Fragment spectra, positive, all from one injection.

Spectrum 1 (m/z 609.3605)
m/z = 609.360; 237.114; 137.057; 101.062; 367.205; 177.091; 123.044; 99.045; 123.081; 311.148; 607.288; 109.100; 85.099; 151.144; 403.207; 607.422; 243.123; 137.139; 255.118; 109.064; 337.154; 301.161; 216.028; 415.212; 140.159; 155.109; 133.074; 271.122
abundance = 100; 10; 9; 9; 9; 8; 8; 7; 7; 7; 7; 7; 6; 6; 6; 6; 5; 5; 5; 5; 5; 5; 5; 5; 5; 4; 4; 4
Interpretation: Ion formula probably C31H54NaO10+. This scan alone may not settle the call. RT = 9.5 min

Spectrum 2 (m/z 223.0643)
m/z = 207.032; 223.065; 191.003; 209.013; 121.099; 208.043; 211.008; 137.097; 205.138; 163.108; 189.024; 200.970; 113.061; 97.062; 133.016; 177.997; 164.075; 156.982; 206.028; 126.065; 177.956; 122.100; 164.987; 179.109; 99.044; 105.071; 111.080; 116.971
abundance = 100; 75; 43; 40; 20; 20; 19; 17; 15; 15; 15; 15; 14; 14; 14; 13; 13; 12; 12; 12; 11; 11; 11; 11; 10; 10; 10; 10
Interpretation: Low-mass fragments fit 113.061 C6H9O2+, 105.071 C8H9+. No confident formula. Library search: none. RT = 9.4 min

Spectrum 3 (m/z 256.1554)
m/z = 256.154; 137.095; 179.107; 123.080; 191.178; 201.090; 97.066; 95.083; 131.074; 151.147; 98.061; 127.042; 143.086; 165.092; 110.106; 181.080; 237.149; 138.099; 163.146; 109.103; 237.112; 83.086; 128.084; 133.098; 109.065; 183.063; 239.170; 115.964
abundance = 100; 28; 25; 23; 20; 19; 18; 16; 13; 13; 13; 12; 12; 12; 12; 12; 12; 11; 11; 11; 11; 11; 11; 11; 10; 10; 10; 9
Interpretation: Ion formula probably C13H22NO4+. RT = 9.4 min

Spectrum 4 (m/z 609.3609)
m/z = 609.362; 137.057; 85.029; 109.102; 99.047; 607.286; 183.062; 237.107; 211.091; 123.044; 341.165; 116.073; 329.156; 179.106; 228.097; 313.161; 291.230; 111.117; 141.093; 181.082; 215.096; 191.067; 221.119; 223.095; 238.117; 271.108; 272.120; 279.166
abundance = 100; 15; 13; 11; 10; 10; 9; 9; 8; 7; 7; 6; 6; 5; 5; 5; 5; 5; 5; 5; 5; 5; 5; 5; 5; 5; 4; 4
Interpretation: Ion formula probably C31H54NaO10+. This scan alone may not settle the call. RT = 9.4 min.
Peaks:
- 609.362 precursor
- 329.156 C14H26NaO7+
- 313.161 C23H21O+
- 291.230 C17H32NaO2+
- 272.120 C20H16O+•
- 191.067 C9H12NaO3+
- 183.062 C7H12NaO4+
- 179.106 C11H15O2+
- 137.057 C6H10NaO2+
- 123.044 C7H7O2+
- 111.117 C8H15+
- 109.102 C8H13+
- 85.029 C4H5O2+

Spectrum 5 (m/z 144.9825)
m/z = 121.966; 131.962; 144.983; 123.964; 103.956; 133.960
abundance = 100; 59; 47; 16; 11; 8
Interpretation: Likely inorganic or metal-containing ion. RT = 9.4 min

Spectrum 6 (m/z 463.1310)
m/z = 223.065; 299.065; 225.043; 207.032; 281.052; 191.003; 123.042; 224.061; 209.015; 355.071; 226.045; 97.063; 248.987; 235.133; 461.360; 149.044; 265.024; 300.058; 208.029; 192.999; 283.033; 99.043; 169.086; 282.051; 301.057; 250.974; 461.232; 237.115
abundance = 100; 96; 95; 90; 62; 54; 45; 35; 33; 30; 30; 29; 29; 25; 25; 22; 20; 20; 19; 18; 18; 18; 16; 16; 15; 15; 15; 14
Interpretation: No confident formula. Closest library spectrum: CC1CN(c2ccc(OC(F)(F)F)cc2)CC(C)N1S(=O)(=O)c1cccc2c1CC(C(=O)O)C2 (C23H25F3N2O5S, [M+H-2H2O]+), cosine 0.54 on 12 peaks; too weak to name it. RT = 9.4 min

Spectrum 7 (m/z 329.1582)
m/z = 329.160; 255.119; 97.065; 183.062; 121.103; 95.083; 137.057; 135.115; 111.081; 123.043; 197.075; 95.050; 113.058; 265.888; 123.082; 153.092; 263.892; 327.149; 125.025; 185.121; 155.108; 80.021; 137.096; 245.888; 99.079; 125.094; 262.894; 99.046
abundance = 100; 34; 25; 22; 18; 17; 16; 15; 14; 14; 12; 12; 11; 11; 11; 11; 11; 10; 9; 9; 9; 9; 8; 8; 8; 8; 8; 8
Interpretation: Ion formula probably C14H26NaO7+. This ion alone may not settle the call. RT = 9.5 min

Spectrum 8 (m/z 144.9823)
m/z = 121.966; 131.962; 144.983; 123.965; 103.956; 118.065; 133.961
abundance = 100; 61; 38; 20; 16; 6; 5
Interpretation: Likely inorganic or metal-containing ion. RT = 9.4 min

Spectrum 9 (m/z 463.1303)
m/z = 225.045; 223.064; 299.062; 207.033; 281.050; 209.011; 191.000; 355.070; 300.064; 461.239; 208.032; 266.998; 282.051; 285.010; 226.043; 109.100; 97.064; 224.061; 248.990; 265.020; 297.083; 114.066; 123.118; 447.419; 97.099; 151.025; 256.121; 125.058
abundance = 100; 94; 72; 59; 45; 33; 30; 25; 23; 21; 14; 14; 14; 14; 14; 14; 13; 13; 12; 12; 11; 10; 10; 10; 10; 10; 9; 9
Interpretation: Low-mass fragments fit 123.118 C9H15+, 114.066 C4H8N3O+. No confident formula. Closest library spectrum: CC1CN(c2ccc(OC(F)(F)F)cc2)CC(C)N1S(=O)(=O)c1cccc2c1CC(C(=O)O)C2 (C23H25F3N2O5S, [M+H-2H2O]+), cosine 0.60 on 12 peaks; too weak to name it. RT = 9.5 min

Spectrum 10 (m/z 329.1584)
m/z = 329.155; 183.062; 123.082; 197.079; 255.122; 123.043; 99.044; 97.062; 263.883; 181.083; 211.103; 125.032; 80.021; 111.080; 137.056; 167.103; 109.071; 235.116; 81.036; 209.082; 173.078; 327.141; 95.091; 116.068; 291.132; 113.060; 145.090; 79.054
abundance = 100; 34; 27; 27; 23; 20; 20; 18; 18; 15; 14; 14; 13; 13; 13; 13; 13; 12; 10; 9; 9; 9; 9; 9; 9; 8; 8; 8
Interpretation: Ion formula probably C14H26NaO7+. This ion alone may not settle the call. RT = 9.4 min

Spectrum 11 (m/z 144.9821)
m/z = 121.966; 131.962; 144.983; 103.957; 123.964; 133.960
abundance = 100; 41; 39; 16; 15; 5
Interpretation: Likely inorganic or metal-containing ion. RT = 9.4 min

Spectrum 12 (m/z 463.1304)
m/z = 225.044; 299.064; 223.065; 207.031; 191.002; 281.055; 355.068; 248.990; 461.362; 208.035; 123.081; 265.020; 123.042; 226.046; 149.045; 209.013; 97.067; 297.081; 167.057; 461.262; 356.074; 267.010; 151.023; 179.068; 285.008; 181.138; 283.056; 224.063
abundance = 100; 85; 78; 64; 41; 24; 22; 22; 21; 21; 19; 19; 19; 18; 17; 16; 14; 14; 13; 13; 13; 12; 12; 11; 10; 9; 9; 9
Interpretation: Low-mass fragments fit 123.081 C8H11O+. No confident formula. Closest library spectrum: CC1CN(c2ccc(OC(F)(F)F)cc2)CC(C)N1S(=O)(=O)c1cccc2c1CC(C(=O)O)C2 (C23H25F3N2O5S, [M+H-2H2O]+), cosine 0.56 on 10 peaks; too weak to name it. RT = 9.4 min

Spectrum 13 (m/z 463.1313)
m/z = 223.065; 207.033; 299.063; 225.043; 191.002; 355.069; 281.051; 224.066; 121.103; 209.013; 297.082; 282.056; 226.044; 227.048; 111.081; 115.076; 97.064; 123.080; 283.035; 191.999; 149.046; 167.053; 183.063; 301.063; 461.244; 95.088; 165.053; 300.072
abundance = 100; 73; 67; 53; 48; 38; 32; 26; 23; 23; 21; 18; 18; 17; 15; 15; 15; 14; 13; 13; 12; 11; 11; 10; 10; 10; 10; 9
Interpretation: No confident formula. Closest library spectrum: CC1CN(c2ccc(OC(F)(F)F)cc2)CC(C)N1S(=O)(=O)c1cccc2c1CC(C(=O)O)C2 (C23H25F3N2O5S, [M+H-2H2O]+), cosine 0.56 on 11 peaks; too weak to name it. RT = 9.4 min

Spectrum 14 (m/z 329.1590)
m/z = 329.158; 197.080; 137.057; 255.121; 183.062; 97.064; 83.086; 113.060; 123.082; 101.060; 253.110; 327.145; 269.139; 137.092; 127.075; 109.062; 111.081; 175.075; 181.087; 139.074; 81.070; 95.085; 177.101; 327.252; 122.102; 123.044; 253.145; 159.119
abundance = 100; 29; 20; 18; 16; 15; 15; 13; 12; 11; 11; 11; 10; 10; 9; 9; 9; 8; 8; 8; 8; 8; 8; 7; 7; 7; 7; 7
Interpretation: Ion formula probably C15H22N4NaO3+. RT = 9.5 min.
Chance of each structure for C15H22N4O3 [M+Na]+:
- Propentofylline, CCCn1cnc2c1c(=O)n(CCCCC(C)=O)c(=O)n2C (0.30)
- C=CCn1c(O)c(C(C)=NN2CCCCCC2)c(=O)[nH]c1=O (0.06)
- CC(C)CC(NC(=O)c1ccccc1N=NN(C)C)C(=O)O (in silico) (0.03)
- not listed (0.61)
Peaks:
- 329.158 precursor
- 269.139 C13H18N4NaO+ (C2H4O2 lost)
- 255.121 C12H16N4NaO+ (C3H6O2 lost)
- 253.145 C15H17N4+ (H5NaO3 lost)
- 197.080 C9H10N4Na+
- 181.087 C11H12NNa+•
- 177.101 C8H14N2NaO+
- 175.075 C11H11O2+
- 137.092 C4H13N2O3+
- 137.057 C6H10NaO2+
- 127.075 C7H11O2+
- 123.082 C8H11O+
- 123.044 C7H7O2+
- 113.060 C6H9O2+
- 111.081 C7H11O+
- 109.062 C5H10NaO+
- 101.060 C5H9O2+
- 95.085 C7H11+
- 83.086 C6H11+
- 81.070 C6H9+

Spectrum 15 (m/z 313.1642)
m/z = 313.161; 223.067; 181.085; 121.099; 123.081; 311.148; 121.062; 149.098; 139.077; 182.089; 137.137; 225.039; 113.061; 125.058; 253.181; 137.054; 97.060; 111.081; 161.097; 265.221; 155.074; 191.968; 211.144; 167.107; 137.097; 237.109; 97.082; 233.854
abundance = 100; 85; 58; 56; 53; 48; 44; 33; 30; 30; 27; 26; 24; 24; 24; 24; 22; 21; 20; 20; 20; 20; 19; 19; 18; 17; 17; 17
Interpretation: Losses from the precursor: C6H10O4 to 167.107. Low-mass fragments fit 137.097 C9H13O+, 113.061 C6H9O2+, 111.081 C7H11O+. No confident formula. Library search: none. RT = 9.4 min

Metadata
Organism: Eggerthella lenta
Mass spectrometer: maXis
Preparation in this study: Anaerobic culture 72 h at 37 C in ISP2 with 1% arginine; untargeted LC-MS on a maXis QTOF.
Run details: strain: DSM2243DSMZ; setting: anaerobic, 37 C; method: maXis; medium: ISP2 with 1% arginine; time: 72 h
Data set: UCSF E lenta cultures of 30 isolates
Keywords: culture
